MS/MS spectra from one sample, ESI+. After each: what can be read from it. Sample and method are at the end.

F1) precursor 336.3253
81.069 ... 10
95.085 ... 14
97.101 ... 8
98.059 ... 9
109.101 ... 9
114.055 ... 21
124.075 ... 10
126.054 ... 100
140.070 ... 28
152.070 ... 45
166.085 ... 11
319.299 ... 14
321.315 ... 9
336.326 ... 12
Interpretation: Ion formula probably C22H42NO+. A better scan would help confirm this. Some main peaks are unassigned, so the spectrum may be mixed. Retention 16.2 min.

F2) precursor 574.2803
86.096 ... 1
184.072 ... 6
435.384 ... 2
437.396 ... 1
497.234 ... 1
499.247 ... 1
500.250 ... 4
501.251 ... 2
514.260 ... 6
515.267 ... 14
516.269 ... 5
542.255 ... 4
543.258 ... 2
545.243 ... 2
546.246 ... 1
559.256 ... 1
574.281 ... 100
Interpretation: Mass differences fit CH4O to 542.255. Low-mass fragments fit 86.096 C5H12N+. Retention 16.0 min.

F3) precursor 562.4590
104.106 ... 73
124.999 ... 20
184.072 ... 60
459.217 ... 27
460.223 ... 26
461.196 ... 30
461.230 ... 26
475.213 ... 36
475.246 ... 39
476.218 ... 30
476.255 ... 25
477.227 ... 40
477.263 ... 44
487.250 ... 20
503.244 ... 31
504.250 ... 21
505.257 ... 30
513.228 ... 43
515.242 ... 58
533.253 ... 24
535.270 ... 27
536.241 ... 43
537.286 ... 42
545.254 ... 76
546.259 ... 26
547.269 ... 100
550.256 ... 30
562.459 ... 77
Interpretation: Ion formula probably C31H65NO5P+. Some main peaks are unassigned, so the spectrum may be mixed. Retention 15.9 min.

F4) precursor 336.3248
67.054 ... 13 "C5H7+"
69.070 ... 16 "C5H9+"
81.070 ... 30 "C6H9+"
83.085 ... 29 "C6H11+"
91.053 ... 9 "C7H7+"
93.069 ... 13 "C7H9+"
95.085 ... 54 "C7H11+"
97.101 ... 24 "C7H13+"
100.075 ... 12 "C5H10NO+"
109.100 ... 35 "C8H13+"
111.080 ... 10 "C7H11O+"
111.116 ... 14 "C8H15+"
114.054 ... 11
114.090 ... 9
119.084 ... 10 "C9H11+"
121.100 ... 14 "C9H13+"
123.116 ... 16 "C9H15+"
126.054 ... 47
128.069 ... 10
135.116 ... 12 "C10H15+"
140.069 ... 21
149.132 ... 10 "C11H17+"
152.070 ... 22
154.048 ... 9
301.289 ... 21 "C22H37+ (loss of H2O + NH3)"
319.298 ... 100 "C22H39O+ (loss of NH3)"
320.302 ... 23
336.325 ... 77 "C22H42NO+ (precursor)"
Interpretation: Tentatively the lipid FA 22:2 amide (C22H41NO, [M+H]+). A better scan would help confirm this. Retention 15.9 min.

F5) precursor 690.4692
115.086 ... 8
124.999 ... 4 "C2H6O4P+"
184.073 ... 100
185.075 ... 6
549.524 ... 4
690.471 ... 30 "C36H69NO9P+ (precursor)"
Interpretation: Tentatively the lipid PC 28:2;O (C36H68NO9P, [M+H]+). Retention 16.3 min.

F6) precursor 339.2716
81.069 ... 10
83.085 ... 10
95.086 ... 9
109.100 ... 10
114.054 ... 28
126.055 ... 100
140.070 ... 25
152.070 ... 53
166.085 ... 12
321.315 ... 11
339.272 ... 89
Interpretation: Likely formula C20H35NO3 ([M+H]+, ion C20H36NO3+). The selected precursor is its M+1 isotope peak. Retention 16.2 min.

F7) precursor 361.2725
69.070 ... 6 "C5H9+"
81.070 ... 7 "C6H9+"
83.085 ... 17 "C6H11+"
93.070 ... 13 "C7H9+"
95.085 ... 11 "C7H11+"
107.085 ... 13 "C8H11+"
121.101 ... 12 "C9H13+"
149.132 ... 23 "C11H17+"
157.100 ... 14 "C12H13+"
191.106 ... 15 "C12H15O2+"
233.227 ... 10 "C17H29+"
245.152 ... 11 "C16H21O2+"
329.246 ... 100 "C22H33O2+ (loss of CH4O)"
330.250 ... 27
361.273 ... 28 "C23H37O3+ (precursor)"
Interpretation: Ion formula probably C23H37O3+. Retention 16.1 min.
Possible structures for C23H36O3 [M+H]+ (probability): CCC(C=CC(C)C1CCC2C3=CC(=O)OC3(OC)CCC21C)C(C)C: 16%; not listed: 84%

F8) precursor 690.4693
115.086 ... 5
124.999 ... 5 "C2H6O4P+"
184.073 ... 100
185.076 ... 5
549.523 ... 4
690.471 ... 29 "C36H69NO9P+ (precursor)"
Interpretation: Tentatively the lipid PC 28:2;O (C36H68NO9P, [M+H]+). Retention 16.2 min.

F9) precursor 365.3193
81.069 ... 3 "C6H9+"
95.085 ... 12 "C7H11+"
109.101 ... 7 "C8H13+"
142.077 ... 6 "C11H10+•"
157.100 ... 50 "C12H13+"
158.105 ... 6
159.116 ... 20 "C12H15+"
160.120 ... 3
197.132 ... 4 "C15H17+"
363.304 ... 9
365.319 ... 100 "C27H41+ (precursor)"
Interpretation: Ion formula probably C27H41+. Retention 15.8 min.

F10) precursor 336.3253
67.054 ... 8 "C5H7+"
69.069 ... 11 "C5H9+"
79.054 ... 8 "C6H7+"
81.069 ... 27 "C6H9+"
83.085 ... 19 "C6H11+"
91.054 ... 8 "C7H7+"
93.069 ... 11 "C7H9+"
95.085 ... 45 "C7H11+"
97.101 ... 19 "C7H13+"
100.075 ... 9 "C5H10NO+"
107.085 ... 12 "C8H11+"
109.101 ... 24 "C8H13+"
111.079 ... 7 "C7H11O+"
114.091 ... 10 "C6H12NO+"
119.085 ... 8 "C9H11+"
121.101 ... 12 "C9H13+"
123.116 ... 12 "C9H15+"
126.054 ... 20
133.100 ... 7 "C10H13+"
135.116 ... 10 "C10H15+"
137.132 ... 8 "C10H17+"
140.069 ... 13
152.070 ... 8
254.246 ... 8 "C16H32NO+ (loss of C6H10)"
301.288 ... 23 "C22H37+ (loss of H2O + NH3)"
319.299 ... 100 "C22H39O+ (loss of NH3)"
320.302 ... 19
336.325 ... 83 "C22H42NO+ (precursor)"
Interpretation: Tentatively the lipid FA 22:2 amide (C22H41NO, [M+H]+). Retention 15.8 min.

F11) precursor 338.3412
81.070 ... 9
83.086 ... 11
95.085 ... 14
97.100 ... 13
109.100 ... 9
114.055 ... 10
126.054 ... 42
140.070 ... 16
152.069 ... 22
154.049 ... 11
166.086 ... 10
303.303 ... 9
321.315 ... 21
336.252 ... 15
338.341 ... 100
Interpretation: Composition C22H44NO+; not identified further. A better scan would help confirm this. Retention 16.6 min.

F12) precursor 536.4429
86.096 ... 18 "C5H12N+"
104.106 ... 93 "C5H14NO+"
105.110 ... 6
124.999 ... 24 "C2H6O4P+"
184.072 ... 72
185.075 ... 4
533.253 ... 10
534.258 ... 6
536.443 ... 100 "C29H63NO5P+ (precursor)"
Interpretation: Likely formula C29H62NO5P ([M+H]+, ion C29H63NO5P+). Likely class: Glycerophospholipids. Retention 15.9 min.
Possible structures for C29H62NO5P [M+H]+ (probability): CCCCCCCCCCCCCCCCCCCCCCC(O)COP(=O)([O-])OCC[N+](C)(C)C (in silico): 6%; CCCCCCCCCCCCCCCCCCCCC(COP(=O)([O-])OCC[N+](C)(C)C)OCC (in silico): 4%; CCCCCCCCCCCCCCCCCCCCCC(CO)COP(=O)([O-])OCC[N+](C)(C)C (in silico): 3%; CCCCCCCCCCCCCCCCCCCCCC(COP(=O)([O-])OCC[N+](C)(C)C)OC (in silico): 3%; not listed: 84%

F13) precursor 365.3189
81.070 ... 3 "C6H9+"
95.085 ... 12 "C7H11+"
109.100 ... 4 "C8H13+"
142.077 ... 4
157.100 ... 49 "C12H13+"
158.103 ... 7
159.116 ... 21 "C12H15+"
171.116 ... 3 "C13H15+"
183.116 ... 3 "C14H15+"
197.132 ... 4 "C15H17+"
363.304 ... 16
365.319 ... 100 "C27H41+ (precursor)"
Interpretation: Ion formula probably C27H41+. Retention 15.7 min.

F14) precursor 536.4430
86.096 ... 12 "C5H12N+"
104.106 ... 87 "C5H14NO+"
105.110 ... 6
124.999 ... 24 "C2H6O4P+"
166.063 ... 4 "C5H13NO3P+"
184.072 ... 68
533.254 ... 8
534.258 ... 6
536.443 ... 100 "C29H63NO5P+ (precursor)"
Interpretation: Likely formula C29H62NO5P ([M+H]+, ion C29H63NO5P+). Likely class: Glycerophospholipids. Retention 15.9 min.
Possible structures for C29H62NO5P [M+H]+ (probability): CCCCCCCCCCCCCCCCCCCCCCC(O)COP(=O)([O-])OCC[N+](C)(C)C (in silico): 6%; CCCCCCCCCCCCCCCCCCCCC(COP(=O)([O-])OCC[N+](C)(C)C)OCC (in silico): 4%; CCCCCCCCCCCCCCCCCCCCCC(CO)COP(=O)([O-])OCC[N+](C)(C)C (in silico): 3%; CCCCCCCCCCCCCCCCCCCCCC(COP(=O)([O-])OCC[N+](C)(C)C)OC (in silico): 3%; not listed: 84%

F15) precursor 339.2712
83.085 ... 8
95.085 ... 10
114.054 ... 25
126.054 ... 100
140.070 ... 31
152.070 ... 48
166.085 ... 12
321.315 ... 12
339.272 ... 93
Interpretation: Likely formula C20H35NO3 ([M+H]+, ion C20H36NO3+). The selected precursor is its M+1 isotope peak. Retention 16.2 min.

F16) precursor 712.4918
86.096 ... 4 "C5H12N+"
115.086 ... 17
184.073 ... 100
185.076 ... 6
709.609 ... 10
710.611 ... 6
712.491 ... 28 "C39H71NO8P+ (precursor)"
Interpretation: Ion formula probably C39H71NO8P+. Likely class: Glycerophospholipids. Retention 16.5 min.

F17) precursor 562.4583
86.096 ... 15 "C5H12N+"
104.106 ... 94 "C5H14NO+"
105.110 ... 6
124.999 ... 26 "C2H6O4P+"
184.072 ... 72
477.229 ... 6
477.266 ... 9
515.242 ... 12
533.253 ... 6
536.242 ... 8
537.286 ... 7
542.328 ... 7
547.269 ... 17
562.459 ... 100 "C31H65NO5P+ (precursor)"
Interpretation: Ion formula probably C31H65NO5P+. Retention 15.7 min.
Possible structures for C31H64NO5P [M+H]+ (probability): CCCCCCCCCCCCCCCCCCCCOC1CCCC1COP(=O)([O-])OCC[N+](C)(C)C: 8%; CCCCCCCCCCCCCCCCCCCCOCC1CCCC1OP(=O)([O-])OCC[N+](C)(C)C: 6%; not listed: 86%

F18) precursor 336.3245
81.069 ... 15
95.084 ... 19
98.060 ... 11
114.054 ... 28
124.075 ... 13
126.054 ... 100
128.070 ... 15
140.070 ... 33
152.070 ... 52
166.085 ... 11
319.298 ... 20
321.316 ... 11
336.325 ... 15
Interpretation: Mass differences fit NH3 to 319.298. Low-mass fragments fit 114.054 C5H8NO2+, 98.060 C5H8NO+, 95.084 C7H11+, 81.069 C6H9+. Retention 16.2 min.

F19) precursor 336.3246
69.070 ... 15 "C5H9+"
81.069 ... 24 "C6H9+"
83.085 ... 19 "C6H11+"
93.069 ... 13 "C7H9+"
95.085 ... 36 "C7H11+"
97.101 ... 17 "C7H13+"
109.100 ... 25 "C8H13+"
111.116 ... 13 "C8H15+"
126.055 ... 38
140.069 ... 26
152.070 ... 13
154.049 ... 17
301.288 ... 13 "C22H37+ (loss of H2O + NH3)"
319.299 ... 100 "C22H39O+ (loss of NH3)"
320.302 ... 19
321.312 ... 14
336.325 ... 75 "C22H42NO+ (precursor)"
Interpretation: Ion formula probably C22H42NO+. A better scan would help confirm this. Retention 15.8 min.

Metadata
Sample origin: Dictyonella (sponge)
Method: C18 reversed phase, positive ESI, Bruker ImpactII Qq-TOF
Material: frozen sponge tissue
Setting: Solomon Islands
Extract: dichloromethane-methanol (1:1)
Project: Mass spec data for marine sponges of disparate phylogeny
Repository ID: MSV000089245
